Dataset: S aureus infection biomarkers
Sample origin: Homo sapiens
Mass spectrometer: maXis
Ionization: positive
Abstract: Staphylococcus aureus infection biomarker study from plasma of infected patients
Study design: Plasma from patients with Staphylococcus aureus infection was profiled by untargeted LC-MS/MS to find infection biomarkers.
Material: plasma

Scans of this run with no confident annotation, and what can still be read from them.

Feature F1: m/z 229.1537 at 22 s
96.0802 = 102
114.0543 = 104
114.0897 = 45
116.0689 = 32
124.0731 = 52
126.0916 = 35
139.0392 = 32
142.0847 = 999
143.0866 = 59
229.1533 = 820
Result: [M]+ of C11H21N2O3; best candidate, uncertain: Tmap, CC(C(=O)N1CCCC1C(=O)[O-])[N+](C)(C)C.
Possible structures (probability): 69% Tmap, CC(C(=O)N1CCCC1C(=O)[O-])[N+](C)(C)C as [M]+; 3% C[N+](C)(C)CCC(=O)N1CCCC1C(=O)O as [M]+ (in silico); 28% other

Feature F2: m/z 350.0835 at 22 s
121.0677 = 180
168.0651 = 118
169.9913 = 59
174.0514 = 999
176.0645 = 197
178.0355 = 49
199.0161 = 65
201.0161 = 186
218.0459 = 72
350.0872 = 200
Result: Precursor loses C6H8O6 to 174.0514. Tentatively Acetaminophen glucuronide, CC(=O)Nc1ccc(OC2OC(C(=O)O)C(O)C(O)C2O)cc1 or a related isomer (C14H17NO8, [M+Na]+).
Possible structures for C14H17NO8 [M+Na]+ (probability): 34% Acetaminophen glucuronide, CC(=O)Nc1ccc(OC2OC(C(=O)O)C(O)C(O)C2O)cc1; 66% other

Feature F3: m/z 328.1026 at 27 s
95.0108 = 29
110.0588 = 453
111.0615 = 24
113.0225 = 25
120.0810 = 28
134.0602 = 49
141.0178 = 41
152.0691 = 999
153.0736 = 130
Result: Precursor loses C6H8O6 to 152.0691. Tentatively CC(=O)Nc1ccccc1OC1OC(C(=O)O)C(O)C(O)C1O or a related isomer (C14H17NO8, [M+H]+). Likely class: Organooxygen compounds.
Possible structures for C14H17NO8 [M+H]+ (probability): 55% CC(=O)Nc1ccccc1OC1OC(C(=O)O)C(O)C(O)C1O; 11% Acetaminophen glucuronide, CC(=O)Nc1ccc(OC2OC(C(=O)O)C(O)C(O)C2O)cc1; 4% CC(=O)Nc1ccc(OC(=O)C2OC(O)C(O)C(O)C2O)cc1; 30% other

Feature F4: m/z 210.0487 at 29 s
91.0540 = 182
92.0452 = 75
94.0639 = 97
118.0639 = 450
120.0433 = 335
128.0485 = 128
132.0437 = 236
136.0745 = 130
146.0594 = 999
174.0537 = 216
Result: The ion is C6H9N3NaO4+. This ion alone may not settle the call. Much of the strong signal is not assigned to this ion.

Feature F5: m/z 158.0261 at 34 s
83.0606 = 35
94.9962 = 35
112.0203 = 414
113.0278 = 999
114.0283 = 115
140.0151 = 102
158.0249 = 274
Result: Precursor loses H2O to 140.0151, CH2O2 to 112.0203. Likely Cc1ncsc1CC(=O)O (C6H7NO2S, [M+H]+).
Possible structures for C6H7NO2S [M+H]+ (probability): 74% Cc1ncsc1CC(=O)O; 26% other

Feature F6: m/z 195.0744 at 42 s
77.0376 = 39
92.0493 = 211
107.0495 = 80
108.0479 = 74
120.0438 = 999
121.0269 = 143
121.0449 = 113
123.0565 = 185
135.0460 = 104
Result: Likely 4-Aminohippuric acid, Nc1ccc(C(=O)NCC(=O)O)cc1 (C9H10N2O3, [M+H]+). Likely class: Benzene and substituted derivatives.
Possible structures for C9H10N2O3 [M+H]+ (probability): 80% 4-Aminohippuric acid, Nc1ccc(C(=O)NCC(=O)O)cc1; 20% other

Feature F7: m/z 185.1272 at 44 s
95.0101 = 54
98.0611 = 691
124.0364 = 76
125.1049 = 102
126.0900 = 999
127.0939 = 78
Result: Precursor loses C2H4O2 to 125.1049. Likely N-[3-(2-oxopyrrolidin-1-yl)propyl]acetamide, CC(=O)NCCCN1CCCC1=O (C9H16N2O2, [M+H]+). Likely class: Pyrrolidines. A better scan would help confirm this.
Possible structures for C9H16N2O2 [M+H]+ (probability): 71% N-[3-(2-oxopyrrolidin-1-yl)propyl]acetamide, CC(=O)NCCCN1CCCC1=O; 29% other

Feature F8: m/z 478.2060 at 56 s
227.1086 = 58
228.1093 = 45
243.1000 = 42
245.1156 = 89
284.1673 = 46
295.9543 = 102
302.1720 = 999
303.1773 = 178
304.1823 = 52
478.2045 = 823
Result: Precursor loses C6H8O6 to 302.1720. Tentatively COc1ccc2c3c1OC1C(OC4OC(C(=O)O)C(O)C(O)C4O)CCC4C(C2)N(C)CCC341 or a related isomer (C24H31NO9, [M+H]+).
Possible structures for C24H31NO9 [M+H]+ (probability): 64% COc1ccc2c3c1OC1C(OC4OC(C(=O)O)C(O)C(O)C4O)CCC4C(C2)N(C)CCC341; 36% other

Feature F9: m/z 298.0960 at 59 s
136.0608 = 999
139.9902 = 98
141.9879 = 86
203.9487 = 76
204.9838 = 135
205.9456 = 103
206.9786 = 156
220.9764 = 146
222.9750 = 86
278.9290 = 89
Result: Tentatively 5'-methylthioadenosine, CSCC1OC(n2cnc3c(N)ncnc32)C(O)C1O or a related isomer (C11H15N5O3S, [M+H]+). A better scan would help confirm this.
Possible structures for C11H15N5O3S [M+H]+ (probability): 31% 5'-methylthioadenosine, CSCC1OC(n2cnc3c(N)ncnc32)C(O)C1O; 69% other

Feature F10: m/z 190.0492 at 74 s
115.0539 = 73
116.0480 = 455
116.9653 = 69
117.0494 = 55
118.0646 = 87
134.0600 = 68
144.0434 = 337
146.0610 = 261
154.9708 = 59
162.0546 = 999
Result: Precursor loses CO to 162.0546, CH2O2 to 144.0434, C2H2O3 to 116.0480. Likely Kynurenic acid, O=C(O)c1cc(=O)c2ccccc2[nH]1 (C10H7NO3, [M+H]+). Likely class: Quinolines and derivatives.
Possible structures for C10H7NO3 [M+H]+ (probability): 76% Kynurenic acid, O=C(O)c1cc(=O)c2ccccc2[nH]1; 5% 8-hydroxy-2-quinolinecarboxylic acid, O=C(O)c1ccc2cccc(O)c2n1; 19% other

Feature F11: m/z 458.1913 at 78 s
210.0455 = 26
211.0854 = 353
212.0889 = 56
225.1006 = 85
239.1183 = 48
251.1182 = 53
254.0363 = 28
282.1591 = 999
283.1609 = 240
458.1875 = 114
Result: Precursor loses C6H8O6 to 282.1591. Likely formula C23H27N3O7 ([M+H]+, ion C23H28N3O7+).
Possible structures for C23H27N3O7 [M+H]+ (probability): 46% CN1CCN2c3ncc(OC4OC(C(=O)O)C(O)C(O)C4O)cc3Cc3ccccc3C2C1; 54% other

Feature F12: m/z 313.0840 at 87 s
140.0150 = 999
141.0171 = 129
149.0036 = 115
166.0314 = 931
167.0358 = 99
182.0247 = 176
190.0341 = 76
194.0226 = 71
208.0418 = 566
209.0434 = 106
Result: Likely Acetaminophen mercapturate, CC(=O)Nc1ccc(O)c(SCC(NC(C)=O)C(=O)O)c1 (C13H16N2O5S, [M+H]+). Likely class: Carboxylic acids and derivatives.
Possible structures for C13H16N2O5S [M+H]+ (probability): 79% Acetaminophen mercapturate, CC(=O)Nc1ccc(O)c(SCC(NC(C)=O)C(=O)O)c1; 21% other

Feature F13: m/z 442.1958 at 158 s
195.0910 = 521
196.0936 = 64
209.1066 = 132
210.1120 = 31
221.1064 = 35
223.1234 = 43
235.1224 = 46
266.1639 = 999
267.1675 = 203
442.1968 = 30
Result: Precursor loses C6H8O6 to 266.1639. Formula candidates: C23H28N3O6+ (100% of fragment height). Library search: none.

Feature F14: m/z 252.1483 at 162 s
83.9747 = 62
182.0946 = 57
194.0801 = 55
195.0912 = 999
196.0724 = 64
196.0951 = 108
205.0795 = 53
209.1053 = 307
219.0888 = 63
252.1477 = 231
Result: [M+H]+ of C16H17N3; best candidate, uncertain: N-demethylmirtazapine, c1ccc2c(c1)Cc1cccnc1N1CCNCC21.
Possible structures for C16H17N3 [M+H]+ (probability): 66% N-demethylmirtazapine, c1ccc2c(c1)Cc1cccnc1N1CCNCC21; 9% Cc1cc2c3ccccc3nc-2c2n1C(C)NCC2; 25% other

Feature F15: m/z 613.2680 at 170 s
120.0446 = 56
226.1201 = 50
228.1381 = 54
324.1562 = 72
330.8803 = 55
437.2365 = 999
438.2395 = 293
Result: Precursor loses C6H8O6 to 437.2365. Best ion formula, uncertain: C24H46NaO16+. This ion alone may not settle the call.

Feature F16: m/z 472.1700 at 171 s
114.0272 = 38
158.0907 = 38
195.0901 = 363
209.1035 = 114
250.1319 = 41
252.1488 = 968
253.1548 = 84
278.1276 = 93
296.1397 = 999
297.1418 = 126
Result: Precursor loses C6H8O6 to 296.1397. Tentatively O=C(O)C1OC(OC(=O)N2CCN3c4ncccc4Cc4ccccc4C3C2)C(O)C(O)C1O or a related isomer (C23H25N3O8, [M+H]+).
Possible structures for C23H25N3O8 [M+H]+ (probability): 59% O=C(O)C1OC(OC(=O)N2CCN3c4ncccc4Cc4ccccc4C3C2)C(O)C(O)C1O; 41% other

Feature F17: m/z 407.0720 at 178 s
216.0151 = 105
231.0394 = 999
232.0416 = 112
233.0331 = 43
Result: Precursor loses C6H8O6 to 231.0394. Formula candidates: C18H19N2O5S2+ (82% of fragment height). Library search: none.

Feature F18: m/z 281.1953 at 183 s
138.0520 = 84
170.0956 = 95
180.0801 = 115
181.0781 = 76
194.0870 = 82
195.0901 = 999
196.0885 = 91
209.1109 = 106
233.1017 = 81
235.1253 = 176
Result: Best ion formula, uncertain: C14H25N4O2+. This ion alone may not settle the call. Much of the strong signal is not assigned to this ion.

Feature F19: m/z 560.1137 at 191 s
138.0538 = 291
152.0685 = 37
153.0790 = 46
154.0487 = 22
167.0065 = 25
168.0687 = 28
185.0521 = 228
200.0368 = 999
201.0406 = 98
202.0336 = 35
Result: Best ion formula, uncertain: C22H24F2N3O10S+.

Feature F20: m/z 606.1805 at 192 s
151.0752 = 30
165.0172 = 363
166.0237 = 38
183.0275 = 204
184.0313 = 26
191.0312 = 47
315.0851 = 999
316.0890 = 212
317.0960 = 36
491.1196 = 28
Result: Formula candidates: C28H32NO14+ (97% of fragment height). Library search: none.

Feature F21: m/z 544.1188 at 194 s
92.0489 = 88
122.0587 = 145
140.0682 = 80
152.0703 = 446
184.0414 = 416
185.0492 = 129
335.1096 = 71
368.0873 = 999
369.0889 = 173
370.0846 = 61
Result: Precursor loses C6H8O6 to 368.0873. Fragments with one fitting formula: 92.0489 C6H6N+. No confident formula. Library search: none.

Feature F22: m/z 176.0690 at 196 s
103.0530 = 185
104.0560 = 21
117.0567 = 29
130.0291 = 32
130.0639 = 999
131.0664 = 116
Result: Precursor loses CH2O2 to 130.0639. Likely Indole-3-acetic acid, O=C(O)Cc1c[nH]c2ccccc12 (C10H9NO2, [M+H]+). Likely class: Indoles and derivatives.
Possible structures for C10H9NO2 [M+H]+ (probability): 71% Indole-3-acetic acid, O=C(O)Cc1c[nH]c2ccccc12; 29% other

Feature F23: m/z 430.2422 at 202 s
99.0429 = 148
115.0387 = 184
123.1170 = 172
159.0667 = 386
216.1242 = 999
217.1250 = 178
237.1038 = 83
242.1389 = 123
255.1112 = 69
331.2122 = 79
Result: The ion is C21H36NO8+.

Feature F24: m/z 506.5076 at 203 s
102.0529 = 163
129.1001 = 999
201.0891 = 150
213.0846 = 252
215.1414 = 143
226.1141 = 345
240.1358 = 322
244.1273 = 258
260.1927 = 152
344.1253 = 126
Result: Fragments with one fitting formula: 102.0529 C4H8NO2+. No confident formula. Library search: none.

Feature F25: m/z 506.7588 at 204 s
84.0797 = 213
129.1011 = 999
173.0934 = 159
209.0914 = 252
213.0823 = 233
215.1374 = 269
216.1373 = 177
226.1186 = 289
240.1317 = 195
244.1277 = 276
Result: Fragments with one fitting formula: 84.0797 C5H10N+. Often a marker: 84.0797 (lysine or pipecolate immonium); isomers are possible. No confident formula. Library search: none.

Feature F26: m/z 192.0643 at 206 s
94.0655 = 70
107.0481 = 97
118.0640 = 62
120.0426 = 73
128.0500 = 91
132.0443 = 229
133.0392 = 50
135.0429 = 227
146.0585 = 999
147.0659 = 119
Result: Precursor loses CH2O2 to 146.0585. Likely 5-hydroxyindole-3-acetic acid, O=C(O)Cc1c[nH]c2ccc(O)cc12 or a close isomer (C10H9NO3, [M+H]+).
Possible structures for C10H9NO3 [M+H]+ (probability): 49% 5-hydroxyindole-3-acetic acid, O=C(O)Cc1c[nH]c2ccc(O)cc12; 51% other

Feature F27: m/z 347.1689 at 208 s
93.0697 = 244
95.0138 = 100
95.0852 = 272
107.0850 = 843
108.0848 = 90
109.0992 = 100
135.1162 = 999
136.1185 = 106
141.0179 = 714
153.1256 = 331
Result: Likely formula C16H26O8 ([M+H]+, ion C16H27O8+).

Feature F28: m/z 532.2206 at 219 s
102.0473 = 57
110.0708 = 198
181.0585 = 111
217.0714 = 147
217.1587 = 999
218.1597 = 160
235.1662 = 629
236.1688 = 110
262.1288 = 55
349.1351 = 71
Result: Best ion formula, uncertain: C24H38NO10S+.

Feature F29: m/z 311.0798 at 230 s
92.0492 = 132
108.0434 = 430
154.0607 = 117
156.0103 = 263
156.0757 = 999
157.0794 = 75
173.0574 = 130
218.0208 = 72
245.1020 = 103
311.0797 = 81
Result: Likely Sulfadimethoxine, COc1cc(NS(=O)(=O)c2ccc(N)cc2)nc(OC)n1 (C12H14N4O4S, [M+H]+). Likely class: Benzene and substituted derivatives.
Possible structures for C12H14N4O4S [M+H]+ (probability): 79% Sulfadimethoxine, COc1cc(NS(=O)(=O)c2ccc(N)cc2)nc(OC)n1; 9% sulphamoprine, COc1cc(OC)nc(NS(=O)(=O)c2ccc(N)cc2)n1; 5% Sulfadoxine, COc1ncnc(NS(=O)(=O)c2ccc(N)cc2)c1OC; 7% other

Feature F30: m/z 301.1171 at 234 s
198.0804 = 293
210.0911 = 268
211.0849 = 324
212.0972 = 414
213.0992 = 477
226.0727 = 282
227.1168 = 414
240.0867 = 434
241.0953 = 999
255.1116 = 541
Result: Precursor loses CH2O2 to 255.1116, C2H4O2 to 241.0953, C2H2O3 to 227.1168. Likely formula C16H16N2O4 ([M+H]+, ion C16H17N2O4+). A better scan would help confirm this.

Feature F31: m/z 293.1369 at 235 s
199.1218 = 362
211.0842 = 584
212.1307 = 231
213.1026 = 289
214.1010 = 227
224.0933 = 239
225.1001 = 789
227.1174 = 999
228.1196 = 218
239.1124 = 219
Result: Probably not a sample metabolite as such: calcium adduct ion, CaC10H25N2O5+.

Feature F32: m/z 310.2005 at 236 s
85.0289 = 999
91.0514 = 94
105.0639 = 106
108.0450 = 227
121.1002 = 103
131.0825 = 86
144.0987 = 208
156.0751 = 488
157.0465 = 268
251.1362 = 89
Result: The ion is C17H28NO4+. A better scan would help confirm this.

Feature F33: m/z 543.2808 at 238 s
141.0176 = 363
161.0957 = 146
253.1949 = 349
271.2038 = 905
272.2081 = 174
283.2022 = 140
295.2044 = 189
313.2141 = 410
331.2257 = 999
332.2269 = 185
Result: Tentatively Cortolone-3-glucuronide, CC12CC(OC3OC(C(=O)O)C(O)C(O)C3O)CCC1CCC1C2C(=O)CC2(C)C1CCC2(O)C(O)CO or a related isomer (C27H42O11, [M+H]+). Likely class: Steroids and steroid derivatives.
Possible structures for C27H42O11 [M+H]+ (probability): 23% CC12CCC(OC3OC(C(=O)O)C(O)C(O)C3O)CC1CCC1C2C(=O)CC2(C)C1CCC2(O)C(O)CO; 13% Cortolone-3-glucuronide, CC12CC(OC3OC(C(=O)O)C(O)C(O)C3O)CCC1CCC1C2C(=O)CC2(C)C1CCC2(O)C(O)CO; 5% CC12CCC(O)CC1CCC1C2C(O)CC2(C)C1CCC2(O)C(=O)COC1OC(C(=O)O)C(O)C(O)C1O; 59% other

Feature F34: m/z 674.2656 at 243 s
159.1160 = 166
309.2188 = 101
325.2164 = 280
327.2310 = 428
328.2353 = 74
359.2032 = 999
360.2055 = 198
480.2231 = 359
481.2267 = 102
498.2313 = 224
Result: Precursor loses C6H8O6 to 498.2313. Fragments with one fitting formula: 159.1160 C12H15+. Formula candidates: C30H44NO16+ (94% of fragment height). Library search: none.
